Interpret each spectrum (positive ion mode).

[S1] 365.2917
87.0443  69 C4H7O2+; 128.9389  49; 165.0962  62; 348.2659  214 C20H34N3O2+ (loss of NH3); 365.2919  999 precursor
What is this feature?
Best ion formula, uncertain: C20H37N4O2+. Confidence 0.89. RT = 190 s

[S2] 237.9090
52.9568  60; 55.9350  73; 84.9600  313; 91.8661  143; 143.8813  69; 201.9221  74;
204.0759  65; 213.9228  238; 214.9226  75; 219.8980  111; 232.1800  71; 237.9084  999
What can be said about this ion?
Reads as inorganic or metal-containing ion. Confidence 0.80. RT = 141 s

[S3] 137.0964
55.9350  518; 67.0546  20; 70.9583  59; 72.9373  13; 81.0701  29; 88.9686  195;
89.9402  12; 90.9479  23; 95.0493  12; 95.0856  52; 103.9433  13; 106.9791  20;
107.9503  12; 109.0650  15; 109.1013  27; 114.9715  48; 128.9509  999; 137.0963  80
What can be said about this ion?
Best ion formula, uncertain: C9H13O+. Much of the strong signal is not assigned to this ion. RT = 188 s

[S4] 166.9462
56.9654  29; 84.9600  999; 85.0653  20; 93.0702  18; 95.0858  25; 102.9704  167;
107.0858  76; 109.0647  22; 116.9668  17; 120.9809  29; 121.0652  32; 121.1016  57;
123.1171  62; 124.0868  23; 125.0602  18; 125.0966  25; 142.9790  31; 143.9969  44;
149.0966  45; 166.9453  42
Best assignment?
Reads as inorganic or metal-containing ion. Confidence 0.80. RT = 177 s

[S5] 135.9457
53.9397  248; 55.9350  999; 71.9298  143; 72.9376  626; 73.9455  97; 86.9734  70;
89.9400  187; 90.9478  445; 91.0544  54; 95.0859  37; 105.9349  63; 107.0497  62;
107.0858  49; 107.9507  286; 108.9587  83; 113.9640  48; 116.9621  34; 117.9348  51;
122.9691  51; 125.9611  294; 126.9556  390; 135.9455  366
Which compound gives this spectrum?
Reads as inorganic or metal-containing ion. Confidence 0.80. RT = 156 s

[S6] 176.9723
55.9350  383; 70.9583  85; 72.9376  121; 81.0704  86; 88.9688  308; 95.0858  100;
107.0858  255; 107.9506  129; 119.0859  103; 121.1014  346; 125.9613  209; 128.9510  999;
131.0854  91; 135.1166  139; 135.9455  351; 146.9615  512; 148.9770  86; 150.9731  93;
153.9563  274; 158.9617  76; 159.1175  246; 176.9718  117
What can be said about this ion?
Reads as inorganic or metal-containing ion. Confidence 0.80. RT = 200 s

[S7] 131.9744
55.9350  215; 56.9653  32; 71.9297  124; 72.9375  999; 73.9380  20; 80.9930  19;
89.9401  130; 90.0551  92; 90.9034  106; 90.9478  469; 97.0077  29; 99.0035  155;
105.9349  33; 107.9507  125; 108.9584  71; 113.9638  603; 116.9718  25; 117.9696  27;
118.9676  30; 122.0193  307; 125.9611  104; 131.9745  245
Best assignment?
Reads as inorganic or metal-containing ion. Confidence 0.80. RT = 18 s

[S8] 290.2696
50.0556  46; 64.9950  48; 88.0761  72 C4H10NO+; 90.9769  56; 106.0864  61 C4H12NO2+ (loss of C12H24O); 118.0864  64 C5H12NO2+ (loss of C11H24O);
130.8332  50; 152.0936  59; 171.0149  77; 272.2585  314 C16H34NO2+ (loss of H2O); 274.2154  62; 290.2691  999 precursor
Annotation?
Likely formula C16H35NO3 ([M+H]+, ion C16H36NO3+). Confidence 0.84. RT = 204 s

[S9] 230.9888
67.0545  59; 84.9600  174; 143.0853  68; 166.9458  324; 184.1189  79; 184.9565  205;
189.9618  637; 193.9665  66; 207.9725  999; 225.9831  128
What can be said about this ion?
Reads as inorganic or metal-containing ion. Confidence 0.80. RT = 203 s

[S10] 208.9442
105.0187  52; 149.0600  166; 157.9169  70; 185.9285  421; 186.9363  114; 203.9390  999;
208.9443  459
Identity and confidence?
Reads as inorganic or metal-containing ion. Confidence 0.80. RT = 96 s

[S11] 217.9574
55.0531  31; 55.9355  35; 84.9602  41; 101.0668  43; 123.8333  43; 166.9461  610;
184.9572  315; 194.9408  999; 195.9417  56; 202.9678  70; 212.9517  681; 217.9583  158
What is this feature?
Reads as inorganic or metal-containing ion. Confidence 0.80. RT = 147 s

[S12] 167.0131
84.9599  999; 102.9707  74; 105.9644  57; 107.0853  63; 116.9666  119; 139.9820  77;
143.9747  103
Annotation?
Reads as inorganic or metal-containing ion. Confidence 0.80. RT = 101 s

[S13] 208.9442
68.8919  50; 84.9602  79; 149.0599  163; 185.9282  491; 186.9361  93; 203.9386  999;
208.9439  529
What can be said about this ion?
Reads as inorganic or metal-containing ion. Confidence 0.80. RT = 66 s

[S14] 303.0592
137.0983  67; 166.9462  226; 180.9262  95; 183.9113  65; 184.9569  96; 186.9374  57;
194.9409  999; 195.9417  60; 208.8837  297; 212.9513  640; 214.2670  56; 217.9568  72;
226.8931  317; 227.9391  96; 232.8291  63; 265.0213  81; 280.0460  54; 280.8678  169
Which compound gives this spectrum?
Reads as inorganic or metal-containing ion. Confidence 0.80. RT = 179 s

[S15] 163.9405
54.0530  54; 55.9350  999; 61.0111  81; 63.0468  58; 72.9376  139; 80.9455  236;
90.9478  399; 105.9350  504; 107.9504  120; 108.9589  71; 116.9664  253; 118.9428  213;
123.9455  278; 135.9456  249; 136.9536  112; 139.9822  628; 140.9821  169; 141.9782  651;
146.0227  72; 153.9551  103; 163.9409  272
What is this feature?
Reads as inorganic or metal-containing ion. Confidence 0.80. RT = 68 s

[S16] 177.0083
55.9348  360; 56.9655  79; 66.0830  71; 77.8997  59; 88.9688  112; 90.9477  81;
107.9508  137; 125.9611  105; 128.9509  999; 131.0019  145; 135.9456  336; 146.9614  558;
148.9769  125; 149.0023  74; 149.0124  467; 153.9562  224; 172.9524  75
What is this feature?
Reads as iron adduct ion (FeC2H9N4O2+). Confidence 0.91. RT = 21 s

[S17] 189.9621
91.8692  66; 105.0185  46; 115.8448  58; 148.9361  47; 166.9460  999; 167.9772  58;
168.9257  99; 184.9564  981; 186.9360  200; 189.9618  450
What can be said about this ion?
Reads as inorganic or metal-containing ion. Confidence 0.80. RT = 205 s

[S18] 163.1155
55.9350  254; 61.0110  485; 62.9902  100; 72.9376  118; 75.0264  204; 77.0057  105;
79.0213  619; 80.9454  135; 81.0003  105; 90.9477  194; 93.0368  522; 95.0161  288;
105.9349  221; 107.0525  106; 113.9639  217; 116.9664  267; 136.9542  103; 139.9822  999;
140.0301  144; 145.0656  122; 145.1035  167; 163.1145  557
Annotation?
Likely formula C8H18OS ([M+H]+, ion C8H19OS+). Much of the strong signal is not assigned to this ion. RT = 177 s

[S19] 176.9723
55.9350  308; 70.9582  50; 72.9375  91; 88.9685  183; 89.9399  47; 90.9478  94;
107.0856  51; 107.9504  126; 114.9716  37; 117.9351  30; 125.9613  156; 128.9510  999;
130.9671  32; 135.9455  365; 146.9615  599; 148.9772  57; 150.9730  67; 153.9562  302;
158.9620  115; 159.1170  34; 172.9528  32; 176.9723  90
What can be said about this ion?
Reads as inorganic or metal-containing ion. Confidence 0.80. RT = 164 s

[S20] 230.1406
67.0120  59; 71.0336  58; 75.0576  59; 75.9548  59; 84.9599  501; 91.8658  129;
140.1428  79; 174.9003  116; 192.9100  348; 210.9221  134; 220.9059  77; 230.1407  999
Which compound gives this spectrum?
Reads as inorganic or metal-containing ion. Confidence 0.80. RT = 19 s

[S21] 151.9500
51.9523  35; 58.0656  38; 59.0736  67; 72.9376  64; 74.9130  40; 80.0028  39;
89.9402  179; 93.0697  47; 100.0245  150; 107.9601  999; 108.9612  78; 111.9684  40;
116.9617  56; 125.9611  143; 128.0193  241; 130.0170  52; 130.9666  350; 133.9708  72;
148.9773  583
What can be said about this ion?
Reads as inorganic or metal-containing ion. Confidence 0.65. RT = 15 s

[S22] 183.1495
57.0705  73 C4H9+ (loss of C6H10N2O); 58.0658  61 C3H8N+ (loss of C7H11NO); 61.0110  84; 72.0812  999 C4H10N+ (loss of C6H9NO); 72.9375  123; 77.0059  84;
79.0213  112; 81.0702  223 C6H9+ (loss of C4H10N2O); 90.9478  55; 93.0367  77; 95.0160  266; 95.0858  170 C7H11+ (loss of C3H8N2O);
107.0854  49 C8H11+ (loss of C2H8N2O); 109.0645  60 C7H9O+ (loss of C3H10N2); 113.9639  459; 123.0806  281 C8H11O+ (loss of C2H8N2); 131.9746  184; 141.9586  83;
141.9776  73; 156.1390  97 C9H18NO+ (loss of HCN); 159.9698  210; 161.0998  316
What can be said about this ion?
Likely formula C10H18N2O ([M+H]+, ion C10H19N2O+). Confidence 0.89. RT = 206 s

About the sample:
MS platform: Q Exactive
Sample metadata: method: C18 RP, positive, Q Exactive; run type: blank
Study: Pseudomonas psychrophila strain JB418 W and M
Keywords: bacteria, cheese culture
